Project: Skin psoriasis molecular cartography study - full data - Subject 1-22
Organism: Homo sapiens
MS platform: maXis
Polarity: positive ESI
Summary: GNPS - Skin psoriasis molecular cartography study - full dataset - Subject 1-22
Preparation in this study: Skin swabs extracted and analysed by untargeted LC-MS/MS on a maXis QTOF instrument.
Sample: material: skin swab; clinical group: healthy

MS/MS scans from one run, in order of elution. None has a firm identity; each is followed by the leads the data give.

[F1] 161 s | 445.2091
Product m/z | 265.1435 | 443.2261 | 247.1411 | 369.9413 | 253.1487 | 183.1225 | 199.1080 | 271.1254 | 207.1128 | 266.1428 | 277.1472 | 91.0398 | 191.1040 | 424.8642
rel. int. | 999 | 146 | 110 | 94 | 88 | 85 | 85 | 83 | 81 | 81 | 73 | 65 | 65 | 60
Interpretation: Likely formula C21H32O10 ([M+H]+, ion C21H33O10+). This scan alone may not settle the call. Estimated probability 0.85.
Peaks:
- 91.0398 = C3H7O3+
- 265.1435 = C15H21O4+
Chance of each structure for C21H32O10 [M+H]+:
- 0.29 dihydrophaseic acid 4-O-glucoside, CC(C=CC1(O)C2(C)COC1(C)CC(OC1OC(CO)C(O)C(O)C1O)C2)=CC(=O)O
- 0.71 other

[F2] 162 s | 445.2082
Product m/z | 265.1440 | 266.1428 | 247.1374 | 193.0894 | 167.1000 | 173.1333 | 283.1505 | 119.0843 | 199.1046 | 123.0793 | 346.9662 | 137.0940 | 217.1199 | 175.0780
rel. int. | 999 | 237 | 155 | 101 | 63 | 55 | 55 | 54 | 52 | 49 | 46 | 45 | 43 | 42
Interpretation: Tentatively dihydrophaseic acid 4-O-glucoside, CC(C=CC1(O)C2(C)COC1(C)CC(OC1OC(CO)C(O)C(O)C1O)C2)=CC(=O)O or a related isomer (C21H32O10, [M+H]+). This scan alone may not settle the call. Estimated probability 0.54.
Peaks:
- 119.0843 = C9H11+
- 123.0793 = C8H11O+
- 173.1333 = C13H17+
- 265.1440 = C15H21O4+
Chance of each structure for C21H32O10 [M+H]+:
- 0.47 dihydrophaseic acid 4-O-glucoside, CC(C=CC1(O)C2(C)COC1(C)CC(OC1OC(CO)C(O)C(O)C1O)C2)=CC(=O)O
- 0.53 other

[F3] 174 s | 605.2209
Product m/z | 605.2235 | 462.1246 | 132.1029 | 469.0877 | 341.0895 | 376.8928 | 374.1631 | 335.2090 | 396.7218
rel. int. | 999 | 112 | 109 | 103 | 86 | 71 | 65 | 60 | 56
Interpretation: Tentative composition C28H38NaO13+. This scan alone may not settle the call.

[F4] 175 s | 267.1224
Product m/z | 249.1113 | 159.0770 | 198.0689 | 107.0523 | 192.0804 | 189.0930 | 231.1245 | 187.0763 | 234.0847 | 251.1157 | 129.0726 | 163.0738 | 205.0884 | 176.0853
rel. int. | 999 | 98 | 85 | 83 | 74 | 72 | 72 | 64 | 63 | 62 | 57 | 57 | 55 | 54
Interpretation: Tentative composition C14H19O5+. Estimated probability 0.68.
Peaks:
- 187.0763 = C12H11O2+ loss of C2H8O3
- 249.1113 = C14H17O4+ loss of H2O

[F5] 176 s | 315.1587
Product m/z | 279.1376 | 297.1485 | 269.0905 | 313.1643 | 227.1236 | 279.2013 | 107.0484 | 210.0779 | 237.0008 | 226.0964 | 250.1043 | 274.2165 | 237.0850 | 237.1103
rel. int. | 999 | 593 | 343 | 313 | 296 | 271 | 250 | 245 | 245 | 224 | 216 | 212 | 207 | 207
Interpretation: The ion is C19H23O4+. Some main peaks are unassigned, so the spectrum may be mixed.

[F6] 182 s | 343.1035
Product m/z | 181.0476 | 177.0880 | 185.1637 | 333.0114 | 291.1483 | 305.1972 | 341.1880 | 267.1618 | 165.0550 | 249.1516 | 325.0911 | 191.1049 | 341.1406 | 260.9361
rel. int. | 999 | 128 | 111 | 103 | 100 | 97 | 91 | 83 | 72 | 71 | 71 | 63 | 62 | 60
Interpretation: Tentative composition C15H19O9+. This scan alone may not settle the call. Some main peaks are unassigned, so the spectrum may be mixed.

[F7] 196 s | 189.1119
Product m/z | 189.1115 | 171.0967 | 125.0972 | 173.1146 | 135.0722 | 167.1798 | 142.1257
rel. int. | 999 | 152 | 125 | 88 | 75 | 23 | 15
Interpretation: The ion is C9H17O4+. This scan alone may not settle the call.

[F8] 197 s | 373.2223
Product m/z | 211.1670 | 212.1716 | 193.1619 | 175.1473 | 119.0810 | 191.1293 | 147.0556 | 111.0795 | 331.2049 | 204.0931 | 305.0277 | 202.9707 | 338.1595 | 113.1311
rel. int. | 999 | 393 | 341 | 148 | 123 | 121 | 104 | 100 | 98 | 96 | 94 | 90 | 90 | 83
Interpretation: Likely formula C19H32O7 ([M+H]+, ion C19H33O7+). Some main peaks are unassigned, so the spectrum may be mixed.

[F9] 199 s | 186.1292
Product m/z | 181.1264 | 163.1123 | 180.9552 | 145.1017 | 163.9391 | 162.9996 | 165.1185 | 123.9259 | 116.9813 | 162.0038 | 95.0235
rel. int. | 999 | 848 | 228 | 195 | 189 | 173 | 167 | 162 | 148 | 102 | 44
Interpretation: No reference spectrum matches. No confident formula. Fragments with one fitting formula: 145.1017 C11H13+.

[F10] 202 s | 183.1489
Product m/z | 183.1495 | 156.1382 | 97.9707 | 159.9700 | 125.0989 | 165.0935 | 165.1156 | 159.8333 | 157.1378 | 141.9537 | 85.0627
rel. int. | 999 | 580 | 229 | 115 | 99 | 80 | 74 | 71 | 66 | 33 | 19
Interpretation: Tentative composition C10H19N2O+.

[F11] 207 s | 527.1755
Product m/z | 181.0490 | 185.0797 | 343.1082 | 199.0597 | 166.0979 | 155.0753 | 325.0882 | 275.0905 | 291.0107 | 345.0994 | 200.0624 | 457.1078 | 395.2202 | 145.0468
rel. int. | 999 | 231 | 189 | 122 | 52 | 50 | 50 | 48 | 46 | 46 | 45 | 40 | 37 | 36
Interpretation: Tentatively COc1cc(C(=O)OCC2OC(Oc3cc(OC)c(OC)c(OC)c3)C(O)C(O)C2O)cc(OC)c1O or a related isomer (C24H30O13, [M+H]+). Likely class: Tannins. Estimated probability 0.52.
Peaks:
- 181.0490 = C9H9O4+
- 185.0797 = C9H13O4+
- 199.0597 = C9H11O5+
- 275.0905 = C15H15O5+
Chance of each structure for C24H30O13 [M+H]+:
- 0.12 COc1cc(C(=O)OCC2OC(Oc3cc(OC)c(OC)c(OC)c3)C(O)C(O)C2O)cc(OC)c1O
- 0.04 COc1cc(OC)c(OC2OC(COC(=O)c3cc(OC)c(O)c(OC)c3)C(O)C(O)C2O)c(OC)c1 (in silico)
- 0.84 other

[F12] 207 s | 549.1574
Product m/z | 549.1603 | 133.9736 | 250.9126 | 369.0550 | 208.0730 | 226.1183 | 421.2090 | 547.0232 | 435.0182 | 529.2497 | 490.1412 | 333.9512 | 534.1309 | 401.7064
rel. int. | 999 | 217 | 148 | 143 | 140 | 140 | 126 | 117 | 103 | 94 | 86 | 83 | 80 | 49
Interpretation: Tentative composition C24H30NaO13+. This scan alone may not settle the call.

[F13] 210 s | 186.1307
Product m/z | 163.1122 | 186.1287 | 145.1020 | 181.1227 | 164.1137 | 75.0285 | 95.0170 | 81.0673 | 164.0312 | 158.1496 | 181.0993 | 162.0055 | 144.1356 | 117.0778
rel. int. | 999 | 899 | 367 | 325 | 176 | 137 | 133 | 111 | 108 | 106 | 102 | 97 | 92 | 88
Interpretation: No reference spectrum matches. No confident formula.

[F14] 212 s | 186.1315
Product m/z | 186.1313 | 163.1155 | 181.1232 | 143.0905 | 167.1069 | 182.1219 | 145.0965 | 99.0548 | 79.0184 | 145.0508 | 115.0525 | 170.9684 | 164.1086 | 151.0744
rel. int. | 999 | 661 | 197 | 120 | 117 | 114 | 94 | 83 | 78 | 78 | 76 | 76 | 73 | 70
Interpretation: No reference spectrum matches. No confident formula.

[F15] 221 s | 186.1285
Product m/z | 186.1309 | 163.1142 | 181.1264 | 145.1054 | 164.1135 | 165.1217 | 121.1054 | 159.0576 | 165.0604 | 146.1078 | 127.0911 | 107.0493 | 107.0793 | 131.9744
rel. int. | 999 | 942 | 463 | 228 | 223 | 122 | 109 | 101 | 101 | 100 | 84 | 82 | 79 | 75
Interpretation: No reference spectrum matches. No confident formula.

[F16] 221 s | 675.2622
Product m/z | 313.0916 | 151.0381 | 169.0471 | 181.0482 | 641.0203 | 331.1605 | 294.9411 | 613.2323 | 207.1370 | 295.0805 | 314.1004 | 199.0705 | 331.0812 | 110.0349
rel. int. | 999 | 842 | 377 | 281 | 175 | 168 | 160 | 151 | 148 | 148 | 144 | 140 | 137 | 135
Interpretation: Tentative composition C34H43O14+. Likely class: Lignan glycosides. Estimated probability 0.83.
Peaks:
- 110.0349 = C6H6O2+•
- 151.0381 = C8H7O3+
- 181.0482 = C9H9O4+
- 207.1370 = C13H19O2+
- 295.0805 = C14H15O7+
- 313.0916 = C14H17O8+
- 314.1004 = C14H18O8+•
- 331.0812 = C17H15O7+
- 331.1605 = C12H27O10+
Chance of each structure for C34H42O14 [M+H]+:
- 0.19 COc1cc(CC(CO)C(CO)Cc2ccc(OC3OC(COC(=O)c4ccc(O)c(OC)c4)C(O)C(O)C3O)c(OC)c2)ccc1O
- 0.81 other

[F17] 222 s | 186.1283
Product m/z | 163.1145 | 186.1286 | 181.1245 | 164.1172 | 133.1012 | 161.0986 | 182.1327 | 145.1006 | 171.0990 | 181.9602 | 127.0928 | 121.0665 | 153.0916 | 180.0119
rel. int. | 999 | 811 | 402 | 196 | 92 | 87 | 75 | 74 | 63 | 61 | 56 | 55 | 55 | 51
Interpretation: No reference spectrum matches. No confident formula. Fragments with one fitting formula: 145.1006 C11H13+, 133.1012 C10H13+.

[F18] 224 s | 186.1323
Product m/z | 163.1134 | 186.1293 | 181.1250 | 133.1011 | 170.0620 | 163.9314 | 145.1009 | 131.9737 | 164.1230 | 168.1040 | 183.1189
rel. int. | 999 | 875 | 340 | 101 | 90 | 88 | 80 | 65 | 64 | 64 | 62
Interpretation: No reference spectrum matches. No confident formula.

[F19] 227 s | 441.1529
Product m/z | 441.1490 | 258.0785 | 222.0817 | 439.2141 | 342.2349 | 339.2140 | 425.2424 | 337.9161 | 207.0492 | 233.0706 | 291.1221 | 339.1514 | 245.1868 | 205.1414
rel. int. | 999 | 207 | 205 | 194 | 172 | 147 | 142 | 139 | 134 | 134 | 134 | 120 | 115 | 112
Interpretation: Tentative composition C22H26NaO8+. This scan alone may not settle the call. Some main peaks are unassigned, so the spectrum may be mixed.

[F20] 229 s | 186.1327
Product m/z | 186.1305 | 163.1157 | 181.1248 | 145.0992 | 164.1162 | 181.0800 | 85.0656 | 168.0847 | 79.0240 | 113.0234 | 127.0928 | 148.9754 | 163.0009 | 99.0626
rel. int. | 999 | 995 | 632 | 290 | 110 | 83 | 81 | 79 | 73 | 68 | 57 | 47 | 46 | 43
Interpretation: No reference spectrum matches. No confident formula.

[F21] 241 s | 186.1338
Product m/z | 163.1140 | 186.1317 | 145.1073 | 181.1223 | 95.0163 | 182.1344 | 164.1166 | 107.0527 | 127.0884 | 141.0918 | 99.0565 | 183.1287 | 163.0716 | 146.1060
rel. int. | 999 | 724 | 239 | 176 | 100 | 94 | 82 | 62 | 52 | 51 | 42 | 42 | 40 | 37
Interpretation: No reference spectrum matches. No confident formula. Fragments with one fitting formula: 145.1073 C5H13N4O+.

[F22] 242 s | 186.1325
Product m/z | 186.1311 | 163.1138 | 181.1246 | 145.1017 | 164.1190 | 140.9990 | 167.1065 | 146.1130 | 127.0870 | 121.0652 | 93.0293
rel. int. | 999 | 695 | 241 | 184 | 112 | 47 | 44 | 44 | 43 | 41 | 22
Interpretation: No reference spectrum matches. No confident formula.

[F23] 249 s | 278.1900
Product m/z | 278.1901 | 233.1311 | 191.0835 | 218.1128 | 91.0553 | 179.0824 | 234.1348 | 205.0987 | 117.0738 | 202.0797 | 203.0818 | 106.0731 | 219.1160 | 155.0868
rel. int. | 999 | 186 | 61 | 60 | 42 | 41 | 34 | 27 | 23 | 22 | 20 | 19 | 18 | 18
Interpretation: The ion is C20H24N+. This scan alone may not settle the call.

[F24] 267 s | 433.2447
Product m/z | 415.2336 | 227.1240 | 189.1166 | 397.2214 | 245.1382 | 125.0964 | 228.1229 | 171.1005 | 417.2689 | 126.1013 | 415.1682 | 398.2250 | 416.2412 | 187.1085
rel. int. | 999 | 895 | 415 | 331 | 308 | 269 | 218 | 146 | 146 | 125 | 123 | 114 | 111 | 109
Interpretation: Tentative composition C22H33N4O5+. Estimated probability 0.83.
Peaks:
- 125.0964 = C8H13O+
- 171.1005 = C9H15O3+
- 187.1085 = C8H15N2O3+
- 228.1229 = C11H18NO4+
- 397.2214 = C22H29N4O3+ loss of 2 H2O
- 415.2336 = C22H31N4O4+ loss of H2O
- 416.2412 = C22H32N4O4+•

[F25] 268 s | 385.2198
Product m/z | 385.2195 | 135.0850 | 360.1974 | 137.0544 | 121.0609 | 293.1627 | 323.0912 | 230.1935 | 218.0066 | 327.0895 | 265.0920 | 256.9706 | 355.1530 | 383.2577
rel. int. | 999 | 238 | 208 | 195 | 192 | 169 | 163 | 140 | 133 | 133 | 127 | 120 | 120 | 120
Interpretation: Tentative composition C20H33O7+. This scan alone may not settle the call. Some main peaks are unassigned, so the spectrum may be mixed.

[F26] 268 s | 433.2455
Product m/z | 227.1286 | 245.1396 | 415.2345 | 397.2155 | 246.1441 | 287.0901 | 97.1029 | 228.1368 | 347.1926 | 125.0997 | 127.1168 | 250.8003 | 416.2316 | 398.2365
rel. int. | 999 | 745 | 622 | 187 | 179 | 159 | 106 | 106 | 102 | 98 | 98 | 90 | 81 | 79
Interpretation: Tentative composition C21H37O9+.
Peaks:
- 227.1286 = C12H19O4+
- 245.1396 = C12H21O5+
- 415.2345 = C21H35O8+ loss of H2O

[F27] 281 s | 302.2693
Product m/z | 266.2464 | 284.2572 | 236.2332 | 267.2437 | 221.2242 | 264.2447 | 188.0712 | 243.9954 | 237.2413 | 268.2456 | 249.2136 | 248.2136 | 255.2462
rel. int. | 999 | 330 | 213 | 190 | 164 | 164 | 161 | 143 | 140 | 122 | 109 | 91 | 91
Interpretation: Tentative composition C17H36NO3+.

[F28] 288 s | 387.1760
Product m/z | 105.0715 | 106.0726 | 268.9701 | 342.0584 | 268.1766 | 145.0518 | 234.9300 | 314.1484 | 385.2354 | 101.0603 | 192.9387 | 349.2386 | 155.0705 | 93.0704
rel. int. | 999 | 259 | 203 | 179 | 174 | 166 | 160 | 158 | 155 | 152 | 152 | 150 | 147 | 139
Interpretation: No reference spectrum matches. No confident formula. Fragments with one fitting formula: 101.0603 C5H9O2+, 93.0704 C7H9+.

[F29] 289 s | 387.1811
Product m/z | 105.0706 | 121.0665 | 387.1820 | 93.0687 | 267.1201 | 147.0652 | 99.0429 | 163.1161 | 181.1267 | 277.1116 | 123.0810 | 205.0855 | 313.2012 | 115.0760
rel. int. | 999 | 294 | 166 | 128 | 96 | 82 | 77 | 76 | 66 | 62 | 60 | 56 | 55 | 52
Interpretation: Tentative composition C22H27O6+. Estimated probability 0.62.
Peaks:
- 93.0687 = C7H9+
- 99.0429 = C5H7O2+
- 105.0706 = C8H9+
- 115.0760 = C6H11O2+
- 123.0810 = C8H11O+
- 147.0652 = C6H11O4+
- 205.0855 = C12H13O3+
- 387.1820 = C22H27O6+ precursor
Chance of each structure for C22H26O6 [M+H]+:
- 0.48 Cc1ccc(C2OC3COC(c4ccc(C)cc4)OC3C(C(O)CO)O2)cc1
- 0.52 other
